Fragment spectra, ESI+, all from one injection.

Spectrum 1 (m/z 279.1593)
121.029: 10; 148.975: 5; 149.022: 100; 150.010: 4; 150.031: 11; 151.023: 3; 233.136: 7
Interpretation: C16H23O4+; most likely C16H22O4 as [M+H]+. No structure assigned. Class: Benzene and substituted derivatives. (p = 0.99). Eluted at 2.3 min.
Peak formulas, by exact mass: 149.022 C8H5O3+ (C8H18O lost); 121.029 C7H5O2+ (C9H18O2 lost)
Chance of each structure for C16H22O4 [M+H]+: Dibutyl phthalate, CCCCOC(=O)c1ccccc1C(=O)OCCCC (30%); Diisobutyl phthalate, CC(C)COC(=O)c1ccccc1C(=O)OCC(C)C (15%); MEHP, CCCCC(CC)COC(=O)c1ccccc1C(=O)O (3%); none of these (52%)

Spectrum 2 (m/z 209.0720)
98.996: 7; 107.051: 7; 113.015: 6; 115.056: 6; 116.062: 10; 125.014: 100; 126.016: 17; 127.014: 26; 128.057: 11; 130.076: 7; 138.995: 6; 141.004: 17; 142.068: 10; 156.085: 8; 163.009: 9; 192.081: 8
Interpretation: C12H14ClO+; most likely C12H13ClO as [M+H]+. No structure assigned. A better scan would help confirm this. (p = 0.76). Eluted at 2.2 min.
Peak formulas, by exact mass: 138.995 C7H4ClO+ (C5H10 lost); 125.014 C7H6Cl+ (C5H8O lost); 113.015 C6H6Cl+ (C6H8O lost)
Chance of each structure for C12H13ClO [M+H]+: (2-chlorophenyl)-cyclopentylmethanone, O=C(c1ccccc1Cl)C1CCCC1 (15%); (4-chlorophenyl)-cyclopentylmethanone, O=C(c1ccc(Cl)cc1)C1CCCC1 (5%); none of these (80%)

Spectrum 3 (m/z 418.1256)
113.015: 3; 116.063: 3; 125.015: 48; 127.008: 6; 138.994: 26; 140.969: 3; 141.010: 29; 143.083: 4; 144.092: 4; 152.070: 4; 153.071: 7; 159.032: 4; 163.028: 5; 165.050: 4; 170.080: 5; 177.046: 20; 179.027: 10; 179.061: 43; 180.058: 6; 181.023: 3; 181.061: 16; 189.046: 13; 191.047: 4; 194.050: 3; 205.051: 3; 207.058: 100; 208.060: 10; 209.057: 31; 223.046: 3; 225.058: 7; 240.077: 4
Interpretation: Ranked ion formulas (unconfirmed): C20H24N3O3S2+ (97% of fragment height); C16H24N3O8S+ (97% of fragment height). Eluted at 0.8 min.

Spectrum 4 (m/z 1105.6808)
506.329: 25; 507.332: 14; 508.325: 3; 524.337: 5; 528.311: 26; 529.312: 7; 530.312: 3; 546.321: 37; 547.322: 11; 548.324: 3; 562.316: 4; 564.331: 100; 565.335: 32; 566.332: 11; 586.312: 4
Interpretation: Best ion formula, uncertain: C58H102N2NaO12S2+. Much of the strong signal is not assigned to this ion. Eluted at 5.4 min.

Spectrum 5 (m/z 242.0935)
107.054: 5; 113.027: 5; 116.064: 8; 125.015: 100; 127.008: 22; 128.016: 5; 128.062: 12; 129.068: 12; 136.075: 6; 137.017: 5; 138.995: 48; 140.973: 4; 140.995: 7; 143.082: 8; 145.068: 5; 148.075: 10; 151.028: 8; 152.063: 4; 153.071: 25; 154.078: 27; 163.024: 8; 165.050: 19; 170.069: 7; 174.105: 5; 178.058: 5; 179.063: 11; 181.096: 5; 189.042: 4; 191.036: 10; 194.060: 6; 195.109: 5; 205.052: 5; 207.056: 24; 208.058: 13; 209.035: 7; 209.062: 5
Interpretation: Losses from the precursor: H2O + NH3 to 207.056. Ranked ion formulas (unconfirmed): C12H17ClNO2+ (46% of fragment height). Eluted at 0.4 min.

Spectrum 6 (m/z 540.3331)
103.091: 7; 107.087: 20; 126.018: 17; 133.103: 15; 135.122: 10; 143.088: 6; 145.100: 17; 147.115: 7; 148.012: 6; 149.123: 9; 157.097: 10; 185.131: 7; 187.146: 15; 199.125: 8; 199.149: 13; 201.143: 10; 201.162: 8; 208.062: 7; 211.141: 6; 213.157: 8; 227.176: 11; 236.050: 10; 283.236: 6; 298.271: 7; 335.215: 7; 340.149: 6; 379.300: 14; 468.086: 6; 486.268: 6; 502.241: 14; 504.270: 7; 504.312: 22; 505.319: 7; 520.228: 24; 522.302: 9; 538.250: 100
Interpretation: The ion is C29H50NO6S+. A better scan would help confirm this. Much of the strong signal is not assigned to this ion. Eluted at 4.8 min.

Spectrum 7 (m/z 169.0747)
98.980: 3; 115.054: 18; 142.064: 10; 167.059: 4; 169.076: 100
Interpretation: Tentatively Norharman, c1ccc2c(c1)[nH]c1cnccc12 (C11H8N2, [M+H]+). Class: Indoles and derivatives. A better scan would help confirm this. (p = 0.58). Eluted at 2.6 min.
Peak formulas, by exact mass: 169.076 C11H9N2+ (precursor); 142.064 C10H8N+ (HCN lost); 115.054 C9H7+ (C2H2N2 lost)
Chance of each structure for C11H8N2 [M+H]+: Norharman, c1ccc2c(c1)[nH]c1cnccc12 (58%); Carboline, c1ccc2c(c1)[nH]c1ncccc12 (4%); none of these (38%)

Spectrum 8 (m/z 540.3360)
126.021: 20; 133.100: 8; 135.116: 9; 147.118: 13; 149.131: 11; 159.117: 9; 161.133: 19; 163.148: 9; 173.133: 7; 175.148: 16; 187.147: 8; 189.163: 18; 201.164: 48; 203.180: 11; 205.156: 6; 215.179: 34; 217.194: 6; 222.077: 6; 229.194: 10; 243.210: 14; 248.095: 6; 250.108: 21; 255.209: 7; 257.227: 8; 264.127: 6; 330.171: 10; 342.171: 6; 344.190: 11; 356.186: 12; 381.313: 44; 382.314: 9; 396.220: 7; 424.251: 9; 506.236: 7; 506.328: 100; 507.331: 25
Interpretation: Best ion formula, uncertain: C29H50NO6S+. (p = 0.65). Eluted at 5.3 min.
Peak formulas, by exact mass: 424.251 C23H38NO4S+ (C6H12O2 lost); 396.220 C21H34NO4S+ (C8H16O2 lost); 381.313 C27H41O+ (C2H9NO5S lost); 356.186 C18H30NO4S+ (C11H20O2 lost); 344.190 C17H30NO4S+ (C12H20O2 lost); 342.171 C17H28NO4S+ (C12H22O2 lost); 330.171 C16H28NO4S+; 264.127 C11H22NO4S+; 255.209 C19H27+; 250.108 C13H16NO4+; 248.095 C10H18NO4S+; 243.210 C18H27+; 229.194 C17H25+; 222.077 C11H12NO4+; 217.194 C16H25+; 215.179 C16H23+; 205.156 C14H21O+; 203.180 C15H23+; 201.164 C15H21+; 189.163 C14H21+; 187.147 C14H19+; 175.148 C13H19+; 173.133 C13H17+; 163.148 C12H19+; 161.133 C12H17+; 159.117 C12H15+; 149.131 C11H17+; 147.118 C11H15+; 135.116 C10H15+; 133.100 C10H13+; 126.021 C2H8NO3S+

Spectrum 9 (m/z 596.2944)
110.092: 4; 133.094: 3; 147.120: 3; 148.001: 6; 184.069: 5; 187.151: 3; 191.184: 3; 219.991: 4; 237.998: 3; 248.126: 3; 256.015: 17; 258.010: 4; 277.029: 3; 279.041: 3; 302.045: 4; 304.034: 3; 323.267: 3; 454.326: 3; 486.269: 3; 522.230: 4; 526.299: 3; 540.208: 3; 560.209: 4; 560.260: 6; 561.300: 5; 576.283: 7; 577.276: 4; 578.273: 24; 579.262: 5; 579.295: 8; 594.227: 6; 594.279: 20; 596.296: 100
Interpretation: Best ion formula, uncertain: C29H51KNO7S+. Another ion of the same compound would help confirm this. Eluted at 5.0 min.

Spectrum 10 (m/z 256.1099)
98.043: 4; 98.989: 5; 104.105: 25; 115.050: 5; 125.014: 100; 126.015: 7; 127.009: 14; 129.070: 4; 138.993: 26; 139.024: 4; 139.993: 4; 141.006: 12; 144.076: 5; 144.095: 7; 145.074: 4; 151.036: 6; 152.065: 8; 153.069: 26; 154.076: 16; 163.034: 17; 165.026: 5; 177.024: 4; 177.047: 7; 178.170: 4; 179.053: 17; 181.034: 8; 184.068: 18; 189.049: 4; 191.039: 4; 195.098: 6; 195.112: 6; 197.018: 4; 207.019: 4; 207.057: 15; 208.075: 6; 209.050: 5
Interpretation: Best ion formula, uncertain: C13H19ClNO2+. Eluted at 0.6 min.

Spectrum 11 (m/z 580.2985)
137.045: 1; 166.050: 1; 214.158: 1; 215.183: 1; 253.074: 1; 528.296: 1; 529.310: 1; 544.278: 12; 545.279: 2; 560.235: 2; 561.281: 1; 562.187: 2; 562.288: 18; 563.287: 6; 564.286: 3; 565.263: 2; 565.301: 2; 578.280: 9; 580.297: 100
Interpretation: Losses from the precursor: H2O to 562.288, 2 H2O to 544.278. Eluted at 5.4 min.

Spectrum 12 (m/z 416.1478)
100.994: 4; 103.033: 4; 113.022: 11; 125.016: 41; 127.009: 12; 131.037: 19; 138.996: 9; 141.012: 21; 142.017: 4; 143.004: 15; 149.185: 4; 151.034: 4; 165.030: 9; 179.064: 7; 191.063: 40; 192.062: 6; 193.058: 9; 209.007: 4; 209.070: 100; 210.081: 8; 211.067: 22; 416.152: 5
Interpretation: Ranked ion formulas (unconfirmed): C17H26N3O7S+ (97% of fragment height). Eluted at 2.3 min.

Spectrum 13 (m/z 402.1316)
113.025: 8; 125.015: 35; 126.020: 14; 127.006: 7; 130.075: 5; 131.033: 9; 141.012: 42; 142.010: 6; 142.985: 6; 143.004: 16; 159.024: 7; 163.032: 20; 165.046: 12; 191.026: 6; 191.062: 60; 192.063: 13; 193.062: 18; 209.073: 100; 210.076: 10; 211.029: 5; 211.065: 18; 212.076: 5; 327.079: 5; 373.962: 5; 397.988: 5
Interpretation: Best ion formula, uncertain: C18H25ClNO7+. (p = 0.61). Eluted at 2.2 min.
Peak formulas, by exact mass: 212.076 C6H14NO7+ (C12H11Cl lost); 211.029 C14H8Cl+ (C4H17NO7 lost); 209.073 C12H14ClO+ (C6H11NO6 lost); 193.062 C8H14ClO3+; 191.062 C12H12Cl+; 191.026 C11H8ClO+; 165.046 C10H10Cl+; 163.032 C10H8Cl+; 131.033 C5H7O4+; 125.015 C7H6Cl+

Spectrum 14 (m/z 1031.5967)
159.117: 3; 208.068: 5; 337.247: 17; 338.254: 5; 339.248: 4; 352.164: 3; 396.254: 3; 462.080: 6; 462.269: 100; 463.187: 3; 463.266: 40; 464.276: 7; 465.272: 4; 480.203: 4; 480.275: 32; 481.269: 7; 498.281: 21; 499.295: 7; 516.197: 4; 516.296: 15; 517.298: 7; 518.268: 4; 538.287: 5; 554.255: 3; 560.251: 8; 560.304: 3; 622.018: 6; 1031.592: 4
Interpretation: The ion is C52H91N2O14S2+. A better scan would help confirm this. (p = 0.93). Eluted at 4.3 min.
Peak formulas, by exact mass: 1031.592 C52H91N2O14S2+ (precursor); 464.276 C29H38NO4+; 338.254 C16H36NO6+; 337.247 C19H33N2O3+
Chance of each structure for C26H45NO7S [2M+H]+: taurohyocholic acid, CC(CCC(=O)NCCS(=O)(=O)O)C1CCC2C3C(O)C(O)C4CC(O)CCC4(C)C3CCC12C (30%); Taurocholic acid, CC(CCC(=O)NCCS(=O)(=O)O)C1CCC2C3C(O)CC4CC(O)CCC4(C)C3CC(O)C12C (8%); none of these (62%)

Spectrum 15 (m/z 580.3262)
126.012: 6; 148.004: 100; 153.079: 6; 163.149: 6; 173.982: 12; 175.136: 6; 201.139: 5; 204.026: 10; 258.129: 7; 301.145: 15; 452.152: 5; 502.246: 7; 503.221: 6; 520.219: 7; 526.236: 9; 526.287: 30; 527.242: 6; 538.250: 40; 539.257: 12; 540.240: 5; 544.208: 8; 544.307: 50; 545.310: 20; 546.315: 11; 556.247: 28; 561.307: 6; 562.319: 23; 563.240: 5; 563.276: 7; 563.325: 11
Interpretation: C29H51NNaO7S+; most likely C29H51NO7S as [M+Na]+. No structure assigned. Class: Steroids and steroid derivatives. (p = 0.76). Eluted at 4.8 min.
Peak formulas, by exact mass: 562.319 C29H49NNaO6S+ (H2O lost); 204.026 C8H7NNaO4+; 173.982 C3H5NNaO4S+; 163.149 C12H19+

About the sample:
Source given for the study: animalia
Mass spectrometer: maXis
Preparation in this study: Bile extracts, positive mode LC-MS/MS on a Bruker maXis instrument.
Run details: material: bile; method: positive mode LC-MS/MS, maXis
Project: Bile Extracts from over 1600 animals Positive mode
Tags: Bile Acids, Animals, Bile Salts
